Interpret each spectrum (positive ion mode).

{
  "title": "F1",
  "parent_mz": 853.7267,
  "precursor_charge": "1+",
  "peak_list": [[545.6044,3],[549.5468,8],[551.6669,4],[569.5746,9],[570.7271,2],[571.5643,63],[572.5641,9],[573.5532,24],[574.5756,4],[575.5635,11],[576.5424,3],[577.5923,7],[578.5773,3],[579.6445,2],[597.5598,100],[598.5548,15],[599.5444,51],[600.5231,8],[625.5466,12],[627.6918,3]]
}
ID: The ion is C53H98NaO6+. This scan alone may not settle the call. RT 28.0 min.

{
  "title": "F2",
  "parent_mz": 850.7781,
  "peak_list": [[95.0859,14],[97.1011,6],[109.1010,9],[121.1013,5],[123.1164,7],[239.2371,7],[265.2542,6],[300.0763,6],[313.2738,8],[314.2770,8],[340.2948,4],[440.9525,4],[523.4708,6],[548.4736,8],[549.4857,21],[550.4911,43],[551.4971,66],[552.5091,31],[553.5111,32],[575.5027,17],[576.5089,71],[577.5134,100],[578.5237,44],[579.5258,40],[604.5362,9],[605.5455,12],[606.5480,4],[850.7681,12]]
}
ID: The ion is C53H102NO6+. The selected precursor is its M+2 isotope peak. RT 28.0 min.

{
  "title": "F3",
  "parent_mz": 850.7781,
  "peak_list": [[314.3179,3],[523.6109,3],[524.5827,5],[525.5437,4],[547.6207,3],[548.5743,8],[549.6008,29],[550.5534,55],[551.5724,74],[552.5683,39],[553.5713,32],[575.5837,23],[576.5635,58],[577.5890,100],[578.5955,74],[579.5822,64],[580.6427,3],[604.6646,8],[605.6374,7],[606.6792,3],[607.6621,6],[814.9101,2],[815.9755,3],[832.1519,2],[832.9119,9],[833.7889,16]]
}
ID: Tentative composition C53H102NO6+. The selected precursor is its M+2 isotope peak. RT 28.0 min.

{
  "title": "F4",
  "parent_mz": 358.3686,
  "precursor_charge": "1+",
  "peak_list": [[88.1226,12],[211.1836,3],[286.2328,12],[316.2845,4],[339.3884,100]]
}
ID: The ion is C22H48NO2+. RT 28.0 min.

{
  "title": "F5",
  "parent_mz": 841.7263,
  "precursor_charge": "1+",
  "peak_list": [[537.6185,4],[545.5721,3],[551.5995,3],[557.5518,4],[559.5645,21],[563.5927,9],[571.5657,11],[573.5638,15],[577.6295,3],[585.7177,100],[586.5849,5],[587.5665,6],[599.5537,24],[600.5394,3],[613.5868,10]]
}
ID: The ion is C52H98NaO6+. This scan alone may not settle the call. RT 28.1 min.

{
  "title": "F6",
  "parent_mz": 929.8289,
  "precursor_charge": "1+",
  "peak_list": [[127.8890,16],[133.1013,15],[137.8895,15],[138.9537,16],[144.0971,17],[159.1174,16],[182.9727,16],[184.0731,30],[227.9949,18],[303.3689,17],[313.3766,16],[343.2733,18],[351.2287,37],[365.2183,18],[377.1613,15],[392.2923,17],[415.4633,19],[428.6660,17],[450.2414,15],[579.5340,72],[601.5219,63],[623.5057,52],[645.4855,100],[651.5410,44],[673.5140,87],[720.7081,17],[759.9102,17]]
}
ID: Tentative composition C58H109N2O6+. Another ion of the same compound would help confirm this. RT 28.1 min.

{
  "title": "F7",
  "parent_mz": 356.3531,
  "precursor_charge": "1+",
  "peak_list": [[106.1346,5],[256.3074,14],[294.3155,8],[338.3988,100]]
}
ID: The ion is C22H46NO2+. Some main peaks are unassigned, so the spectrum may be mixed. RT 28.1 min.

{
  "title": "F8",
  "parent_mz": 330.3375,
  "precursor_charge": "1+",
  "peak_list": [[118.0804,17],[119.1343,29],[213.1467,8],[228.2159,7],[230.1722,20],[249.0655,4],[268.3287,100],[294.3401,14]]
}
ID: Tentative composition C20H44NO2+. Some main peaks are unassigned, so the spectrum may be mixed. RT 28.1 min.

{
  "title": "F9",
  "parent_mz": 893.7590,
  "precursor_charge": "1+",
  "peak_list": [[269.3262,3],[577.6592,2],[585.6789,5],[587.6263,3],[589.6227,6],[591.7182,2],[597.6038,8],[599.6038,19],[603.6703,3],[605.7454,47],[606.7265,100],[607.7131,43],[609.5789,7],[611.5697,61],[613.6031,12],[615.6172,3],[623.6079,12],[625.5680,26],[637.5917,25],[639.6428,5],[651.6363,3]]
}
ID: Tentative composition C56H102NaO6+. This scan alone may not settle the call. RT 28.1 min.

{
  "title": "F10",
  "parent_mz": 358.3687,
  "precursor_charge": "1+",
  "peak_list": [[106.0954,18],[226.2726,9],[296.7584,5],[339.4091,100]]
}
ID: The ion is C22H48NO2+. RT 28.2 min.

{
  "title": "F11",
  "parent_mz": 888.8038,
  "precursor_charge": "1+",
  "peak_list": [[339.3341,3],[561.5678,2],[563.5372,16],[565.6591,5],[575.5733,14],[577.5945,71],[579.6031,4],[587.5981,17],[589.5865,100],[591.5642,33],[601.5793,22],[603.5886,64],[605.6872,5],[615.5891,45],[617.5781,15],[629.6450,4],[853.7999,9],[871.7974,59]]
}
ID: The ion is C56H106NO6+. This scan alone may not settle the call. RT 28.2 min.

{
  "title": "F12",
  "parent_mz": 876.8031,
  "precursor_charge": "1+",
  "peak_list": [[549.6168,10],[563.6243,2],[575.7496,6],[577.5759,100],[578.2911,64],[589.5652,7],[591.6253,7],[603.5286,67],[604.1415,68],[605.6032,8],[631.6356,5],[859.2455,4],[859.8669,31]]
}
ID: The ion is C55H106NO6+. Some main peaks are unassigned, so the spectrum may be mixed. RT 28.2 min.

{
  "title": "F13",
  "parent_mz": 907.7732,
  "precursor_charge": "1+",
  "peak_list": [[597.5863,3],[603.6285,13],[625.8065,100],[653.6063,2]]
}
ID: The ion is C57H104NaO6+. This scan alone may not settle the call. Some main peaks are unassigned, so the spectrum may be mixed. RT 28.2 min.

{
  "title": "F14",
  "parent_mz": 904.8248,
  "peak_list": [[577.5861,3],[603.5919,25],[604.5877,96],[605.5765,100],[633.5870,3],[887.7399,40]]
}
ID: Tentative composition C57H108NO6+. The selected precursor is its M+2 isotope peak. RT 28.2 min.

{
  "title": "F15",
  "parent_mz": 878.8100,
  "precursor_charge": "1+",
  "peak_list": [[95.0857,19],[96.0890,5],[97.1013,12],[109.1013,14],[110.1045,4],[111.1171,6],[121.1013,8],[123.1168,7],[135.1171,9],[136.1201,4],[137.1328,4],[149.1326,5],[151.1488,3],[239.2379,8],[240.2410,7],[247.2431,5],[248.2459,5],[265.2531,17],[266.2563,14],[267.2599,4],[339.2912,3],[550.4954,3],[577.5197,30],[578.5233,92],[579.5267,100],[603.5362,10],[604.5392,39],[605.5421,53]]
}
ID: Tentative composition C55H106NO6+. The selected precursor is its M+2 isotope peak. RT 28.2 min.

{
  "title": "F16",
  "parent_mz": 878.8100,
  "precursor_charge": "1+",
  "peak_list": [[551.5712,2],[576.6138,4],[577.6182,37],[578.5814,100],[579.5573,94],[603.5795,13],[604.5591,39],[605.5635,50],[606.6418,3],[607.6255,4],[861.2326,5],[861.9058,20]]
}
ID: The ion is C55H106NO6+. The selected precursor is its M+2 isotope peak. RT 28.2 min.

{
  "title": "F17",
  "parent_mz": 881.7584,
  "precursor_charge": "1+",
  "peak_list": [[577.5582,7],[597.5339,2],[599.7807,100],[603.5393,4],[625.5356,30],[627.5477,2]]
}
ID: The ion is C55H102NaO6+. This scan alone may not settle the call. Some main peaks are unassigned, so the spectrum may be mixed. RT 28.2 min.

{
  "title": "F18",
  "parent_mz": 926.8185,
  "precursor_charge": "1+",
  "peak_list": [[269.2693,3],[287.2011,9,"C19H27O2+"],[313.2741,3],[339.3455,3],[341.3875,3],[579.6652,12],[603.4777,2],[605.5624,100],[625.5284,32],[627.5446,21],[653.6022,9],[891.9131,6],[908.9335,6],[909.8167,68,"C59H107NO5+•"]]
}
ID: The ion is C59H108NO6+. Likely class: Glycerolipids. (p = 1.00). RT 28.2 min.

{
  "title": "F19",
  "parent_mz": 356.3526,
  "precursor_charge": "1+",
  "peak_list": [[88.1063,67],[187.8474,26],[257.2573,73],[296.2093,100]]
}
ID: The ion is C22H46NO2+. Some main peaks are unassigned, so the spectrum may be mixed. RT 28.3 min.

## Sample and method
Sample origin: Homo sapiens
MS platform: LTQ Orbitrap Velos
Time: 48 h
Treatment: viral protein orf6 plasmid
Material: cells
Strain: HEK293T
Title: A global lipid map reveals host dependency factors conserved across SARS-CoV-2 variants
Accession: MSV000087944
